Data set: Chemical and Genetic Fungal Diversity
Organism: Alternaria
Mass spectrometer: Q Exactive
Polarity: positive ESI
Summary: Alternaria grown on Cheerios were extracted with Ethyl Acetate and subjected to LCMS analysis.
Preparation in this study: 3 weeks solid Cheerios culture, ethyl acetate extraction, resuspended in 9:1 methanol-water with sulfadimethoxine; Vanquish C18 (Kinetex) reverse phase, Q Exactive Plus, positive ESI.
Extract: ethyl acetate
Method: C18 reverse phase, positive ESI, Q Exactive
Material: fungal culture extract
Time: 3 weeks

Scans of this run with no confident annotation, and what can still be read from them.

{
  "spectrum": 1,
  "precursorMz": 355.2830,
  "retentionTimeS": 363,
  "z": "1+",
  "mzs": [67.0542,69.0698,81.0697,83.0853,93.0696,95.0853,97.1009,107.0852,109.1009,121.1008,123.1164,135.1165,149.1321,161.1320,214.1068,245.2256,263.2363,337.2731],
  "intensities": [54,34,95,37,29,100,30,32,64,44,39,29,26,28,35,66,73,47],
  "ion": ["C5H7+","C5H9+","C6H9+","C6H11+","C7H9+","C7H11+","C7H13+","C8H11+","C8H13+","","C9H15+","C10H15+","C11H17+","C12H17+","","C18H29+","C18H31O+ (C3H8O3 lost)","C21H37O3+ (H2O lost)"]
}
Ion C21H39O4+, likely [M+H]+ of C21H38O4; structure open. Estimated probability 0.97.

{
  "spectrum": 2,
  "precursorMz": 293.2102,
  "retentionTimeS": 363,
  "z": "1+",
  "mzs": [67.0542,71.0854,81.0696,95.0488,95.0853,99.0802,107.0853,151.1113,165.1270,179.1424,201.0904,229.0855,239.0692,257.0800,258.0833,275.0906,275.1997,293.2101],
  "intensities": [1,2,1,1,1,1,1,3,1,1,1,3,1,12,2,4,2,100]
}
Composition C18H29O3+; not identified further.

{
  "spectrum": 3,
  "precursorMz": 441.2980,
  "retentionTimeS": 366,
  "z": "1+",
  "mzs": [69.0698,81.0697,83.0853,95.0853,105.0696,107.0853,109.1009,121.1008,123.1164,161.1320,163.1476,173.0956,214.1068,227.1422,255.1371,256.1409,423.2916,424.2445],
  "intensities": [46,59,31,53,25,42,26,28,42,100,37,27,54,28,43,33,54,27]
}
Fragments with one fitting formula: 163.1476 C12H19+, 161.1320 C12H17+, 123.1164 C9H15+, 109.1009 C8H13+, 107.0853 C8H11+, 105.0696 C8H9+, 95.0853 C7H11+, 83.0853 C6H11+, 81.0697 C6H9+, 69.0698 C5H9+.

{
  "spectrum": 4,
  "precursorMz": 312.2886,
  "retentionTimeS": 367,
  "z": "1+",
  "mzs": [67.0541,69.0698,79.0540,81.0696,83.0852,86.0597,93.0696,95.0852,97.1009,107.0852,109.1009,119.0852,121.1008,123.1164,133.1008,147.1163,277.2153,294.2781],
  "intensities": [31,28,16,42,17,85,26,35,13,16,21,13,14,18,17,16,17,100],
  "ion": ["C5H7+","C5H9+","C6H7+","C6H9+","C6H11+","C4H8NO+","C7H9+","C7H11+","C7H13+","C8H11+","C8H13+","C9H11+","","C9H15+","C10H13+","C11H15+","","C19H36NO+ (H2O lost)"]
}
Tentatively the lipid SPB 19:2;O2 (C19H37NO2, [M+H]+). Estimated probability 0.87.

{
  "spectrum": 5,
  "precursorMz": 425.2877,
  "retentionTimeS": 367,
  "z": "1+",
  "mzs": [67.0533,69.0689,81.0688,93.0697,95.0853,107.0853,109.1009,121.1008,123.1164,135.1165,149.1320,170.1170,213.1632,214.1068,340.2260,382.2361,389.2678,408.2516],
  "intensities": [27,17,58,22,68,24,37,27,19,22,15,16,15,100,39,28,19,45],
  "ion": ["C5H7+","C5H9+","C6H9+","C7H9+","C7H11+","C8H11+","C8H13+","","C9H15+","C10H15+","C11H17+","","C16H21+","","","","C24H37O4+ (2 H2O lost)",""]
}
Ion C24H41O6+, likely [M+H]+ of C24H40O6; structure open. Estimated probability 0.75.

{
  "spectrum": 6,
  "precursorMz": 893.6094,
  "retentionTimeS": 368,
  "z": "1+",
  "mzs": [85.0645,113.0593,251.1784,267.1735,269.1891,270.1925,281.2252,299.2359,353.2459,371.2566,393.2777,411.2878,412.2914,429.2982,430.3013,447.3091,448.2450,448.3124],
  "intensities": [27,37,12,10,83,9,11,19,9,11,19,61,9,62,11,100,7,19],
  "ion": ["C5H9O+","C6H9O2+","C19H23+","C19H23O+","C19H25O+","","C21H29+","C21H31O+","C24H33O2+","C24H35O3+","C27H37O2+","C27H39O3+","","C27H41O4+","","C27H43O5+","",""]
}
Best ion formula, uncertain: C54H85O10+. Estimated probability 0.56.

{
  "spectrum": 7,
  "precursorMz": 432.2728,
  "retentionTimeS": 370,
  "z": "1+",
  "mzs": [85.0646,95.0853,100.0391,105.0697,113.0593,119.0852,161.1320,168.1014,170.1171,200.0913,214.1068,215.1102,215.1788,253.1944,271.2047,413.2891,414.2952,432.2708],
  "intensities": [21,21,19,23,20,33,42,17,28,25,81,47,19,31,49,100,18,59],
  "ion": ["C5H9O+","C7H11+","C4H6NO2+","C8H9+","C6H9O2+","C9H11+","C12H17+","C9H14NO2+","C9H16NO2+","C9H14NO4+","C10H16NO4+","","C16H23+","C19H25+","C19H27O+","","","C25H38NO5+ (precursor)"]
}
Composition C25H38NO5+; not identified further. A better scan would help confirm this. Estimated probability 0.97.

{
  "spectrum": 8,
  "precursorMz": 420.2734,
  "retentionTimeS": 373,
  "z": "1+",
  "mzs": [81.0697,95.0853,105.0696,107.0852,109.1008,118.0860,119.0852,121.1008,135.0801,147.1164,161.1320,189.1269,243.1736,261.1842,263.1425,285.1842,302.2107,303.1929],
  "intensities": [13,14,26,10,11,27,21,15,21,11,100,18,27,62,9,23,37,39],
  "ion": ["C6H9+","C7H11+","C8H9+","C8H11+","C8H13+","C5H12NO2+","C9H11+","","C9H11O+","C11H15+","C12H17+","C13H17O+","C17H23O+","C17H25O2+","","C19H25O2+","C19H28NO2+",""]
}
Best ion formula, uncertain: C24H38NO5+. Estimated probability 0.79.
